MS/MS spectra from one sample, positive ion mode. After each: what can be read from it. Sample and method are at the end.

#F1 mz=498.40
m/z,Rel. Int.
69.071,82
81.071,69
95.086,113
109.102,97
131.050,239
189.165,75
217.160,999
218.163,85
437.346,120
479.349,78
By mass alone: 109.102 C8H13+, 95.086 C7H11+, 81.071 C6H9+, 69.071 C5H9+. Elutes at 8.1 min.

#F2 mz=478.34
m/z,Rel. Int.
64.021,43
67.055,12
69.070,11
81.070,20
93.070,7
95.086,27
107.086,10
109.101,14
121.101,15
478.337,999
By mass alone: 109.101 C8H13+, 107.086 C8H11+, 95.086 C7H11+, 93.070 C7H9+, 81.070 C6H9+, 69.070 C5H9+, 67.055 C5H7+. Elutes at 8.0 min.

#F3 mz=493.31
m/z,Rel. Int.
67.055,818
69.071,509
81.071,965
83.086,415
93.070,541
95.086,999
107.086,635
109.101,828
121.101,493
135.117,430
By mass alone: 109.101 C8H13+, 107.086 C8H11+, 95.086 C7H11+, 93.070 C7H9+, 83.086 C6H11+, 81.071 C6H9+, 69.071 C5H9+, 67.055 C5H7+. Elutes at 8.1 min.

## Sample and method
Source: Euphorbiaceae
Mass spectrometer: Q-Exactive Plus
Preparation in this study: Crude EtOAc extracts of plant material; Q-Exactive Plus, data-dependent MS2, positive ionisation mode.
Method: Q-Exactive Plus, ddMS2, positive mode
Material: plant crude extract
Extract: ethyl acetate
Setting: New Caledonia
Data set: New Caledonian Euphorbiaceae part1
